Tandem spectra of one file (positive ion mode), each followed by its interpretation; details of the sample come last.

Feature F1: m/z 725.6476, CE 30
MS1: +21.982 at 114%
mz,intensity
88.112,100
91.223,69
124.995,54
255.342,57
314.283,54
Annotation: Tentative composition C44H86NO6+. The selected precursor is its M+1 isotope peak. RT = 18.9 min

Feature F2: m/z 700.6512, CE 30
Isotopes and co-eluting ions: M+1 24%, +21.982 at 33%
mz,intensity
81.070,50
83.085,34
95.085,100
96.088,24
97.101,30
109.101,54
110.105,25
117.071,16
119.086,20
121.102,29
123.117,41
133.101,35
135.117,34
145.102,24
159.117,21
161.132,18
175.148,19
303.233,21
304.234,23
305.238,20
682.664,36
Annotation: Low-mass fragments fit 161.132 C12H17+, 135.117 C10H15+, 133.101 C10H13+, 123.117 C9H15+, 119.086 C9H11+, 109.101 C8H13+, 97.101 C7H13+, 95.085 C7H11+, 83.085 C6H11+, 81.070 C6H9+. RT = 18.9 min

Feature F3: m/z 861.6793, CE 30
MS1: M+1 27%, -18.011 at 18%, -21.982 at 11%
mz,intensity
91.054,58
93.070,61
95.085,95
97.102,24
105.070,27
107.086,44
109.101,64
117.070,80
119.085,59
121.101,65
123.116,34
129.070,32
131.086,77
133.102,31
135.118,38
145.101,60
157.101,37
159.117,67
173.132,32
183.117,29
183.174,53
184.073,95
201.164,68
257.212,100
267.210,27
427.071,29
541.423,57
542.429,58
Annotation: Low-mass fragments fit 159.117 C12H15+, 157.101 C12H13+, 145.101 C11H13+, 129.070 C10H9+, 123.116 C9H15+, 121.101 C9H13+, 119.085 C9H11+, 117.070 C9H9+, 109.101 C8H13+, 107.086 C8H11+, 105.070 C8H9+, 95.085 C7H11+, 91.054 C7H7+. RT = 18.9 min

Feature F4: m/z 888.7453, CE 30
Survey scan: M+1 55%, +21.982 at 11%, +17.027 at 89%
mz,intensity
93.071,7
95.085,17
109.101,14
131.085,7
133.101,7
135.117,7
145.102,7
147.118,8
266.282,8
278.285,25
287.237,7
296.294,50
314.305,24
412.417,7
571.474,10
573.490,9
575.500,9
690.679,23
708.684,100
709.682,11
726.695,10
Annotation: Low-mass fragments fit 135.117 C10H15+, 133.101 C10H13+, 131.085 C10H11+, 109.101 C8H13+, 95.085 C7H11+. RT = 18.9 min

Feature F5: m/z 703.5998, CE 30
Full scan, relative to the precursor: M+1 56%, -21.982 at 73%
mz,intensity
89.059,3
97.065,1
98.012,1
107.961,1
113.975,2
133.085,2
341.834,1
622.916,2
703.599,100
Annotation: Tentative composition C43H84KO4+. Another ion of the same compound would help confirm this. RT = 18.9 min.
Annotated peaks: 97.065: C6H9O+ | 703.599: C43H84KO4+ (precursor)

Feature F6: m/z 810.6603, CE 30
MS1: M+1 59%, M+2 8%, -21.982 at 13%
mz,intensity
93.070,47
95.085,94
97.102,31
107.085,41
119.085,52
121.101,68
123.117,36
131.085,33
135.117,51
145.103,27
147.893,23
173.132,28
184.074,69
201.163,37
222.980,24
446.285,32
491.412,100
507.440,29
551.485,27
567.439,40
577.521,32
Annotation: Low-mass fragments fit 173.132 C13H17+, 131.085 C10H11+, 121.101 C9H13+, 119.085 C9H11+, 107.085 C8H11+, 95.085 C7H11+, 93.070 C7H9+. RT = 18.9 min

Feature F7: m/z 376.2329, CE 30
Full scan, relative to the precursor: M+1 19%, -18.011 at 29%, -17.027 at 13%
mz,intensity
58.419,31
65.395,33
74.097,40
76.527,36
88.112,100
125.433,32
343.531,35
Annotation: Tentative composition C18H34NO7+. Another ion of the same compound would help confirm this. Some main peaks are unassigned, so the spectrum may be mixed. RT = 18.9 min

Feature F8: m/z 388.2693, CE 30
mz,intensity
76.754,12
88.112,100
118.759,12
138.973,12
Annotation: Tentative composition C20H38NO6+. A better scan would help confirm this. The spectrum may be mixed. RT = 18.9 min.
Annotated peaks: 88.112: C5H14N+

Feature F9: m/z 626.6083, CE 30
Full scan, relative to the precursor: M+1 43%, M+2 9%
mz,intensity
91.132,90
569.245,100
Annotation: Tentative composition C39H80NO4+. A better scan would help confirm this. Some main peaks are unassigned, so the spectrum may be mixed. RT = 18.9 min

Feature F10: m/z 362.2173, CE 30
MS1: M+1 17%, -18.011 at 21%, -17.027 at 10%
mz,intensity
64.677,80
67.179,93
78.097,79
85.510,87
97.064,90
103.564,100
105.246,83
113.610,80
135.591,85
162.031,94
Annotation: Tentative composition C17H32NO7+. A better scan would help confirm this. Some main peaks are unassigned, so the spectrum may be mixed. RT = 18.9 min

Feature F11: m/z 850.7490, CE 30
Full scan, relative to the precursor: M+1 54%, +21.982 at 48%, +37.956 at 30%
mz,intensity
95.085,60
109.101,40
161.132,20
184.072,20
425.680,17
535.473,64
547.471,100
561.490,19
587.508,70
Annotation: Tentative composition C52H100NO7+. A better scan would help confirm this. RT = 18.9 min.
Annotated peaks: 95.085: C7H11+ | 109.101: C8H13+ | 161.132: C12H17+ | 184.072: C9H12O4+• | 535.473: C34H63O4+ | 547.471: C35H63O4+

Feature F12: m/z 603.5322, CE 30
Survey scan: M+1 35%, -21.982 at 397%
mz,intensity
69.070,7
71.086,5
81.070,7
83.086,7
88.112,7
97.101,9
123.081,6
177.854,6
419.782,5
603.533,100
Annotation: Tentative composition C37H72NaO4+. Another ion of the same compound would help confirm this. RT = 18.9 min.
Annotated peaks: 69.070: C5H9+ | 71.086: C5H11+ | 81.070: C6H9+ | 83.086: C6H11+ | 97.101: C7H13+ | 123.081: C8H11O+ | 603.533: C37H72NaO4+ (precursor)

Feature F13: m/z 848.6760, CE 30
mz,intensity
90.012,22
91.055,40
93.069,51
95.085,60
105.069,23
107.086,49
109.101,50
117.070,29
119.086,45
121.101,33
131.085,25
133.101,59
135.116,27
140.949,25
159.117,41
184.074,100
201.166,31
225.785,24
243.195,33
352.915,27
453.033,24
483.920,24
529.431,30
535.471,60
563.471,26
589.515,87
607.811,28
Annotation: Low-mass fragments fit 159.117 C12H15+, 133.101 C10H13+, 131.085 C10H11+, 121.101 C9H13+, 119.086 C9H11+, 117.070 C9H9+, 109.101 C8H13+, 107.086 C8H11+, 95.085 C7H11+, 93.069 C7H9+. The spectrum may be mixed. RT = 18.9 min

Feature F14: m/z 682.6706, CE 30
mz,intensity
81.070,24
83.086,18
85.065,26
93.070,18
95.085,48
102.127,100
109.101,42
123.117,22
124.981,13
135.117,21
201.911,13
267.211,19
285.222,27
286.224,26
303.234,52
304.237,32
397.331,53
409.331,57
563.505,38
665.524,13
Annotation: Tentative composition C43H88NO4+. The spectrum may be mixed. RT = 18.9 min

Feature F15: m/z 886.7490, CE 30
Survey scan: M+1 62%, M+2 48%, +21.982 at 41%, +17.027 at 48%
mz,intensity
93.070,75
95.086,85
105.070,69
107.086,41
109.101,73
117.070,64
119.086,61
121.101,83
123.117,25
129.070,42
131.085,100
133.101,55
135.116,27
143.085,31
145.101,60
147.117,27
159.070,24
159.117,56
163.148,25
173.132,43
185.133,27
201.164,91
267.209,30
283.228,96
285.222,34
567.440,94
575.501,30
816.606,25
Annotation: Low-mass fragments fit 173.132 C13H17+, 145.101 C11H13+, 131.085 C10H11+, 123.117 C9H15+, 121.101 C9H13+, 119.086 C9H11+, 117.070 C9H9+, 109.101 C8H13+, 107.086 C8H11+, 105.070 C8H9+, 95.086 C7H11+, 93.070 C7H9+. RT = 18.9 min

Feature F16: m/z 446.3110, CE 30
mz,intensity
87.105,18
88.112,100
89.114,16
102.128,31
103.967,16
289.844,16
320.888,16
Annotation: Low-mass fragments fit 102.128 C6H16N+, 88.112 C5H14N+. Formula candidates: C23H44NO7+ 0.37. The spectrum may be mixed. RT = 18.9 min

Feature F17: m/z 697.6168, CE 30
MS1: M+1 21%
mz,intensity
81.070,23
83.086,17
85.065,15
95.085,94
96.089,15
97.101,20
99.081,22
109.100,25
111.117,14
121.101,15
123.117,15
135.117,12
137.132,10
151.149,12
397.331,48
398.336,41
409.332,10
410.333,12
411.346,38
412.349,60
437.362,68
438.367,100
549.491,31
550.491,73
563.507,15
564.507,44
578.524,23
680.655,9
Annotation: Tentative composition C42H82NO6+. The selected precursor is its M+1 isotope peak. RT = 18.9 min

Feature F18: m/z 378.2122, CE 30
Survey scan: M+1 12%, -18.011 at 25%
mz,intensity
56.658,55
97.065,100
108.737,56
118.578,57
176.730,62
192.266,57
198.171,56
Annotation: Tentative composition C17H32NO8+. A better scan would help confirm this. Some main peaks are unassigned, so the spectrum may be mixed. RT = 18.9 min

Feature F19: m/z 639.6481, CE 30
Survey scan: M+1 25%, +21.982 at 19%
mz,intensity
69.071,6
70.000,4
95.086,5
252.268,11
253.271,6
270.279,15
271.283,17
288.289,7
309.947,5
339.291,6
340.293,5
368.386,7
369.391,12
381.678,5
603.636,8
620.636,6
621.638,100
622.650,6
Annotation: Composition C41H84NO3+; not identified further. The selected precursor is its M+1 isotope peak. RT = 18.9 min

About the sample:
Organism or sample type: Caenorhabditis elegans
Instrument: Thermo Orbitrap ID-X Tribrid
Sample: time: day 1 adult; medium: NGM plates with OP50, 51 mM NaCl; material: whole worms (day 1 adults); method: positive mode lipidomics, C18; genotype: wild type; chromatography: Reversed phase; Thermo Accucore Vanquish C18+ UHPLC (100 x 2.1mm, 1.5um)
Project: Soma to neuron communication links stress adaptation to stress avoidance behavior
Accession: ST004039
